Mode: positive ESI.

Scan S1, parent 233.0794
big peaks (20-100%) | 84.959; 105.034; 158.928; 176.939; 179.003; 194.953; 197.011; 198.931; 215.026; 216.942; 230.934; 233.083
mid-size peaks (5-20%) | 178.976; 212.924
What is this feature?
Reads as inorganic or metal-containing ion. This scan alone may not settle the call. Retention 2 s.

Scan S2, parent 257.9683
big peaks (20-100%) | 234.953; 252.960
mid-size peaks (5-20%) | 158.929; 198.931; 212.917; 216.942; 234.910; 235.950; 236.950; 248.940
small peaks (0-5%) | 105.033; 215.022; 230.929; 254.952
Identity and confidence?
Reads as inorganic or metal-containing ion. Retention 4 s.

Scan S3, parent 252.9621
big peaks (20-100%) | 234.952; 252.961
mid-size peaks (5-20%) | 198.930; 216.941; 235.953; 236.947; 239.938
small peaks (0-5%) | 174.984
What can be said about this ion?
Reads as inorganic or metal-containing ion. Retention 4 s.

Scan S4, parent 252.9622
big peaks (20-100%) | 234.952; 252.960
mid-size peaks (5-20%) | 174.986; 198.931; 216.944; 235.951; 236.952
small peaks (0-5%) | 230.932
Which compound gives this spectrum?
Reads as inorganic or metal-containing ion. Retention 7 s.

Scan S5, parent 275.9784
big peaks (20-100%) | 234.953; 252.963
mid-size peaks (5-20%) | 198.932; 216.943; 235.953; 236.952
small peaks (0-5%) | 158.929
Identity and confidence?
Reads as inorganic or metal-containing ion. Retention 8 s.

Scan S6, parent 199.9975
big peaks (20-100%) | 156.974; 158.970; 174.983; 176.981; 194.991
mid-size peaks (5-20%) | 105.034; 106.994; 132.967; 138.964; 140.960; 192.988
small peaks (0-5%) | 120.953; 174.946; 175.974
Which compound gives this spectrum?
Reads as inorganic or metal-containing ion. Retention 9 s.

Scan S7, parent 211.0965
big peaks (20-100%) | 84.960; 105.034 [C7H5O+ benzoyl]; 142.985; 149.062 [C9H9O2+ from *CCOC(=O)c1ccccc1]
mid-size peaks (5-20%) | 77.039 [C6H5+ phenyl]; 95.048 [C6H7O+ (C5H8O3 lost)]; 102.971; 106.039; 120.983; 124.975; 133.980; 143.985; 174.986; 175.985; 176.982; 184.969; 194.992; 197.013
small peaks (0-5%) | 134.943; 158.967; 168.974; 170.965
Which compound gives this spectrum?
Likely 2-(2-Hydroxyethoxy)ethyl benzoate, O=C(OCCOCCO)c1ccccc1 (C11H14O4, [M+H]+). Retention 11 s.
Ranked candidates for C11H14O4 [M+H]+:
- 2-(2-Hydroxyethoxy)ethyl benzoate, O=C(OCCOCCO)c1ccccc1: 72%
- not listed: 28%

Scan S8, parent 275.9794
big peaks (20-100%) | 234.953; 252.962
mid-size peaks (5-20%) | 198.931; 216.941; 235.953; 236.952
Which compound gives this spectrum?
Reads as inorganic or metal-containing ion. Retention 12 s.

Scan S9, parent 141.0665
big peaks (20-100%) | 81.045 [C4H5N2+ (C2H4O2 lost)]; 95.061 [C5H7N2+ (CH2O2 lost)]
mid-size peaks (5-20%) | 68.049 [C4H6N+ (C2H3NO2 lost)]; 82.049; 96.067; 119.020; 123.055 [C6H7N2O+ (H2O lost)]; 137.029; 141.065 [precursor]
small peaks (0-5%) | 101.008
Annotation?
[M+H]+ of C6H8N2O2; best candidate, uncertain: imidazole propionate, O=C(O)CCc1c[nH]cn1. Retention 18 s.
Ranked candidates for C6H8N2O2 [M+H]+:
- imidazole propionate, O=C(O)CCc1c[nH]cn1: 70%
- not listed: 30%

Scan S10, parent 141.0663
big peaks (20-100%) | 81.045 [C4H5N2+ (C2H4O2 lost)]; 95.060 [C5H7N2+ (CH2O2 lost)]
mid-size peaks (5-20%) | 82.051; 96.068; 119.019; 123.055 [C6H7N2O+ (H2O lost)]; 141.067 [precursor]
small peaks (0-5%) | 137.030
What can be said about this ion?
[M+H]+ of C6H8N2O2; best candidate, uncertain: imidazole propionate, O=C(O)CCc1c[nH]cn1. Retention 19 s.
Ranked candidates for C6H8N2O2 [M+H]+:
- imidazole propionate, O=C(O)CCc1c[nH]cn1: 70%
- not listed: 30%

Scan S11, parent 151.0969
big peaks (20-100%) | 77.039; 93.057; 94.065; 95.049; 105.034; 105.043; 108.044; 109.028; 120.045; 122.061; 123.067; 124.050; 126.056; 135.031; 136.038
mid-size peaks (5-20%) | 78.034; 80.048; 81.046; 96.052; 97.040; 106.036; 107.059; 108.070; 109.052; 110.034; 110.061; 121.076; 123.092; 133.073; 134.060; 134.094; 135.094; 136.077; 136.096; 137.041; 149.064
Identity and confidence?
Best ion formula, uncertain: C6H15O4+. This scan alone may not settle the call. Retention 26 s.

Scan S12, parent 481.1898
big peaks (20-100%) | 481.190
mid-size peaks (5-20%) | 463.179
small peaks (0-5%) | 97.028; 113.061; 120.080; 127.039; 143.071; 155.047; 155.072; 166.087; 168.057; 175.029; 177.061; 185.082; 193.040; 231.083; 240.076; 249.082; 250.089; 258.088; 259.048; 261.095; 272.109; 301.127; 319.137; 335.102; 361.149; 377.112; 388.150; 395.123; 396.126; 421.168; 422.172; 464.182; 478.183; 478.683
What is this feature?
Mass differences fit H2O to 463.179, C2H4O2 to 421.168, C6H10O5 to 319.137, C6H12O6 to 301.127. Formula: undetermined. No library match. Retention 27 s.

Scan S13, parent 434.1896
big peaks (20-100%) | 169.098 [C8H13N2O2+]; 201.070; 434.190 [precursor]
mid-size peaks (5-20%) | 127.086 [C6H11N2O+]; 159.060 [C6H11N2OS+]; 183.114 [C9H15N2O2+]; 235.058; 240.171 [C12H22N3O2+ (C5H10N2O2S2 lost)]; 257.198 [C12H25N4O2+ (C5H7NO2S2 lost)]; 272.111; 272.143; 289.170; 306.132 [C12H24N3O2S2+ (C5H8N2O2 lost)]; 323.157; 374.169 [C15H28N5O2S2+ (C2H4O2 lost)]; 392.180 [C15H30N5O3S2+ (C2H2O lost)]; 416.178 [C17H30N5O3S2+ (H2O lost)]
small peaks (0-5%) | 72.081 [C4H10N+]; 112.110 [C7H14N+]; 129.139 [C7H17N2+]; 151.087 [C8H11N2O+]; 170.102; 202.073; 215.086; 218.097; 246.130 [C15H20NS+ (C2H12N4O4S lost)]; 249.081; 252.085; 266.101; 304.115; 324.158; 347.157; 375.158; 393.182; 406.195 [C16H32N5O3S2+ (CO lost)]; 417.168 [C17H29N4O4S2+ (NH3 lost)]
Best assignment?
C17H32N5O4S2+; most likely C17H31N5O4S2 as [M+H]+. No structure assigned. Likely class: Carboxylic acids and derivatives. Retention 27 s.

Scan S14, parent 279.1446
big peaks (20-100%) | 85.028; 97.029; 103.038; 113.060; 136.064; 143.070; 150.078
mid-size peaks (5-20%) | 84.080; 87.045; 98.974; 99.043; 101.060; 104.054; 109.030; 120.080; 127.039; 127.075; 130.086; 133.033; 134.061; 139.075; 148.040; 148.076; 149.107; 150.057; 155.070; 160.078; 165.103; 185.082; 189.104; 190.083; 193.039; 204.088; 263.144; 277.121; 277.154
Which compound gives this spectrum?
Low-mass fragments fit 103.038 C4H7O3+, 87.045 C4H7O2+, 84.080 C5H10N+. Formula candidates: C13H19N4O3+, score 0.11. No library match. Retention 28 s.

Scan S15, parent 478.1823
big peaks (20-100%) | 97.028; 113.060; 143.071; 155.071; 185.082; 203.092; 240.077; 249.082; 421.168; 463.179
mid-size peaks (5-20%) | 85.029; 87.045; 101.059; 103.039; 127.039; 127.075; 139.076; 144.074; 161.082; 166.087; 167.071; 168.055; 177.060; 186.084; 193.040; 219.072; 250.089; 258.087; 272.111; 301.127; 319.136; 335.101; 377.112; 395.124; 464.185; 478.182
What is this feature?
Low-mass fragments fit 87.045 C4H7O2+. Formula candidates: C25H29NNaO7+, score 0.10. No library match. Retention 29 s.

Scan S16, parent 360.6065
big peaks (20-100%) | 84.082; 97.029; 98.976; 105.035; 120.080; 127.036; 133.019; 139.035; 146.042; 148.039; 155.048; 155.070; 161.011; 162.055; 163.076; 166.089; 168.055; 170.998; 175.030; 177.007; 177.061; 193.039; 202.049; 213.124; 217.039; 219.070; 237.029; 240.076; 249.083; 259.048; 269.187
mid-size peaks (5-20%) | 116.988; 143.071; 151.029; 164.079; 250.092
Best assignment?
Low-mass fragments fit 84.082 C5H10N+. Often a marker: 84.082 (lysine or pipecolate immonium); isomers are possible. Formula: undetermined. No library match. Retention 30 s.

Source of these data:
Species: Homo sapiens
Mass spectrometer: impact
Sample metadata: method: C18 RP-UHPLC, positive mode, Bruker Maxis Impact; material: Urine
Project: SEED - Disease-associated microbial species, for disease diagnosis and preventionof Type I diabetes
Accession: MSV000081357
